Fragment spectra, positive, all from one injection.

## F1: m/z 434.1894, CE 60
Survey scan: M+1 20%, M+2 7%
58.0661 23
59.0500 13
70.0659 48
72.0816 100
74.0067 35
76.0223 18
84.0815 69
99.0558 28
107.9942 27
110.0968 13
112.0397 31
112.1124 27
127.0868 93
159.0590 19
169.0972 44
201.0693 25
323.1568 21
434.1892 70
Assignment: Ion formula probably C17H32N5O4S2+. Retention 148 s.
Annotated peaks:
  58.0661: C3H8N+
  59.0500: C3H7O+
  70.0659: C4H8N+
  72.0816: C4H10N+
  74.0067: C2H4NS+
  76.0223: C2H6NS+
  84.0815: C5H10N+
  99.0558: C4H7N2O+
  107.9942: C2H6NS2+
  110.0968: C7H12N+
  112.0397: C5H6NO2+
  112.1124: C7H14N+
  127.0868: C6H11N2O+
  159.0590: C6H11N2OS+
  169.0972: C8H13N2O2+
  201.0693: C8H13N2O2S+
  434.1892: C17H32N5O4S2+ precursor

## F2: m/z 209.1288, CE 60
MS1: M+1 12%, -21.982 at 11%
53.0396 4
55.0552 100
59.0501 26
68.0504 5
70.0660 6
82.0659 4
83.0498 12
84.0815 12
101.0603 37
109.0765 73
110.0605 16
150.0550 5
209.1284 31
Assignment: Ion formula probably C11H17N2O2+. Retention 148 s.
Annotated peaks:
  55.0552: C4H7+
  59.0501: C3H7O+
  68.0504: C4H6N+
  70.0660: C4H8N+
  82.0659: C5H8N+
  83.0498: C5H7O+
  84.0815: C5H10N+
  101.0603: C5H9O2+
  109.0765: C6H9N2+
  110.0605: C6H8NO+
  150.0550: C8H8NO2+
  209.1284: C11H17N2O2+ precursor

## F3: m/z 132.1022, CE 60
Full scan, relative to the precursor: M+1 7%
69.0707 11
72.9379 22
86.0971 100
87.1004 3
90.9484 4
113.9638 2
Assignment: [M+H]+ of C6H13NO2; a weak lead is Isoleucine, CCC(C)C(N)C(=O)O or something close to it. Retention 150 s.
Candidates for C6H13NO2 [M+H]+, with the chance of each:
  Isoleucine, CCC(C)C(N)C(=O)O 61%
  Leucine, CC(C)CC(N)C(=O)O 6%
  none of these 33%
Annotated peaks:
  69.0707: C5H9+
  86.0971: C5H12N+

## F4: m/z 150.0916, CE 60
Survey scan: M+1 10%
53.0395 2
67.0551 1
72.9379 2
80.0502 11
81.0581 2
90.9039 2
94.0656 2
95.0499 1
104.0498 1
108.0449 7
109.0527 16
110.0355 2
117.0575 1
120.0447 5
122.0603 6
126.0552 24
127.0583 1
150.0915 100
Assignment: Ion formula C9H12NO+; adduct and structure open. Retention 151 s.
Annotated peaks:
  53.0395: C4H5+
  80.0502: C5H6N+
  94.0656: C6H8N+
  108.0449: C6H6NO+
  109.0527: C6H7NO+•
  120.0447: C7H6NO+
  122.0603: C7H8NO+
  150.0915: C9H12NO+ precursor

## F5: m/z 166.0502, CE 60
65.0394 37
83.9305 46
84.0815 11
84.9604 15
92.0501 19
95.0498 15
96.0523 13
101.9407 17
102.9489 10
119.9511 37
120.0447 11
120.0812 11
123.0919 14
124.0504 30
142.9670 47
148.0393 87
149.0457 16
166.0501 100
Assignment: Ion formula C8H8NO3+; adduct and structure open. The spectrum may be mixed. Retention 152 s.

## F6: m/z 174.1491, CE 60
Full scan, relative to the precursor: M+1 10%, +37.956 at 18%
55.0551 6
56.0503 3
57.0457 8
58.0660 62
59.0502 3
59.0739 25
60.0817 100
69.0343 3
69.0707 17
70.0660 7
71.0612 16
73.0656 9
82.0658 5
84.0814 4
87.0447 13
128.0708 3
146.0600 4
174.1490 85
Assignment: Ion C9H20NO2+, likely [M+H]+ of C9H19NO2; structure open. Class: Carboxylic acids and derivatives. Retention 152 s.
Candidates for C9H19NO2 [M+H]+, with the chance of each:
  3-methyl-2-(trimethylammonio)pentanoate, CCC(C)C(C(=O)[O-])[N+](C)(C)C 17%
  [(1S)-1-carboxy-3-methylbutyl]-trimethylazanium, CC(C)CC(C(=O)[O-])[N+](C)(C)C 11%
  none of these 72%
Annotated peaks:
  55.0551: C4H7+
  58.0660: C3H8N+
  60.0817: C3H10N+
  69.0707: C5H9+
  70.0660: C4H8N+
  73.0656: C4H9O+
  82.0658: C5H8N+
  84.0814: C5H10N+
  87.0447: C4H7O2+
  174.1490: C9H20NO2+ precursor

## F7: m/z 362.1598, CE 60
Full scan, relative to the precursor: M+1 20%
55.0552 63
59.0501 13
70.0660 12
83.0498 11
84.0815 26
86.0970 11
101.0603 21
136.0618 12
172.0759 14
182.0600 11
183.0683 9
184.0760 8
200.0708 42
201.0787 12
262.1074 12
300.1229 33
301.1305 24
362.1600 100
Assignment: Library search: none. Formula: undetermined. Small ions: 101.0603 C5H9O2+, 86.0970 C5H12N+, 84.0815 C5H10N+, 83.0498 C5H7O+, 70.0660 C4H8N+. Possible markers: 84.0815 (lysine or pipecolate immonium), 70.0660 (proline immonium). Retention 152 s.

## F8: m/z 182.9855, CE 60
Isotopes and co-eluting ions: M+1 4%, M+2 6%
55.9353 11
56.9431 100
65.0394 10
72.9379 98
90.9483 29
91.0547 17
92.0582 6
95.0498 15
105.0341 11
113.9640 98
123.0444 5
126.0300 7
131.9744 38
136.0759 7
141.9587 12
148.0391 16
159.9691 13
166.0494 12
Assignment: Reads as inorganic or metal-containing ion. Retention 154 s.

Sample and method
Sample origin: Rattus norvegicus
Acquired on: Thermo Q Exactive Orbitrap
Time: 2 weeks
Material: feces
Health: CCl4-induced liver fibrosis
Treatment: normal saline (CCl4 model control)
This injection: chromatography: Reversed phase; ACQUITY UPLC HSS T3 (100 x 2.1mm, 1.8um)
Dataset: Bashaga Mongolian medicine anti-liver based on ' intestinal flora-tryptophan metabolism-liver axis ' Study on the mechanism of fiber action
